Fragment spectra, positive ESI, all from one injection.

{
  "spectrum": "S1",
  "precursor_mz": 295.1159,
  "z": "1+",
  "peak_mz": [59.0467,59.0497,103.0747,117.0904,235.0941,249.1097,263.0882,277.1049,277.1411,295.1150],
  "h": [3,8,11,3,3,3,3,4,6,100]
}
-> Ion formula probably C13H20NaO6+. Elutes at 4.4 min.
Annotated peaks: 295.1150 C13H20NaO6+ precursor; 263.0882 C12H16NaO5+ (loss of CH4O); 249.1097 C12H18NaO4+ (loss of CH2O2); 235.0941 C11H16NaO4+ (loss of C2H4O2); 117.0904 C6H13O2+; 103.0747 C5H11O2+; 59.0497 C3H7O+

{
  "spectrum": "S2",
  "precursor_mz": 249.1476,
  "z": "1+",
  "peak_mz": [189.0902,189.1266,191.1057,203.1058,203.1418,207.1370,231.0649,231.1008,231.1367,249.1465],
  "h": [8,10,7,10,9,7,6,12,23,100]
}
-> Ion C15H21O3+, likely [M+H]+ of C15H20O3; structure open. Elutes at 5.2 min.
Annotated peaks: 249.1465 C15H21O3+ precursor; 231.1367 C15H19O2+ (loss of H2O); 207.1370 C13H19O2+ (loss of C2H2O); 203.1418 C14H19O+ (loss of CH2O2); 203.1058 C13H15O2+ (loss of C2H6O); 191.1057 C12H15O2+ (loss of C3H6O); 189.1266 C13H17O+ (loss of C2H4O2); 189.0902 C12H13O2+ (loss of C3H8O)

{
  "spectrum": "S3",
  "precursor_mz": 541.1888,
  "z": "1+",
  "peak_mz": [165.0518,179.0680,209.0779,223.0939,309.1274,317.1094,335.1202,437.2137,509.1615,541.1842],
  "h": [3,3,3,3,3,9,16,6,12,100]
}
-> Neutral losses: CH4O to 509.1615. Formula: undetermined. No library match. Elutes at 7.1 min.

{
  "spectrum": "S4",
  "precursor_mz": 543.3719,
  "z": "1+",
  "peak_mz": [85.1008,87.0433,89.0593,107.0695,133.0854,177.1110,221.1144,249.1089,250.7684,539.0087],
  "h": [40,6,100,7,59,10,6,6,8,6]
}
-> Ion C26H55O11+, likely [M+H]+ of C26H54O11; structure open. Likely class: Organooxygen compounds. Elutes at 7.5 min.
Candidates for C26H54O11 [M+H]+, with the chance of each: CCCCCCOCCOCCOCCOCCOCCOCCOCCOCCOCCOCCO: 0.41; other: 0.59
Annotated peaks: 177.1110 C8H17O4+; 133.0854 C6H13O3+; 107.0695 C4H11O3+; 89.0593 C4H9O2+; 87.0433 C4H7O2+; 85.1008 C6H13+

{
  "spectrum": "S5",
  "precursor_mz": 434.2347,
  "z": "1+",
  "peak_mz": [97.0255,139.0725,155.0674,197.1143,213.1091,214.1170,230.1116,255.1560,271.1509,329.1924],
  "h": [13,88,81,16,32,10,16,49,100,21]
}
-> Ion formula probably C18H37NNaO9+. Another ion of the same compound would help confirm this. Elutes at 8.2 min.
Annotated peaks: 329.1924 C15H30NaO6+; 271.1509 C12H24NaO5+; 255.1560 C12H24NaO4+; 213.1091 C9H18NaO4+; 197.1143 C9H18NaO3+; 155.0674 C6H12NaO3+; 139.0725 C6H12NaO2+; 97.0255 C3H6NaO2+

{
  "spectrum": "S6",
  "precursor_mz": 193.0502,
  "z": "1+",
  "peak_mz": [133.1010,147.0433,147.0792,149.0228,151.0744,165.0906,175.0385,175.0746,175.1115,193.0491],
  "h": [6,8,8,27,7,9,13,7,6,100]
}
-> Neutral losses: H2O to 175.0385. Formula: undetermined. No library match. Elutes at 15.4 min.

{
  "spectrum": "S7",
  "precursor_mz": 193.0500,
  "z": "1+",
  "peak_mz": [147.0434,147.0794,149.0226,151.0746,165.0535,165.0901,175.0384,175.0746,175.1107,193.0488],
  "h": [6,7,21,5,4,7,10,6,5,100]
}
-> Neutral losses: H2O to 175.0384, CH2O2 to 147.0434. Formula: undetermined. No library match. Elutes at 15.9 min.

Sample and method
Source given for the study: environmental samples
Acquired on: LTQ Orbitrap Elite
Material: sea spray aerosol on filter
Project: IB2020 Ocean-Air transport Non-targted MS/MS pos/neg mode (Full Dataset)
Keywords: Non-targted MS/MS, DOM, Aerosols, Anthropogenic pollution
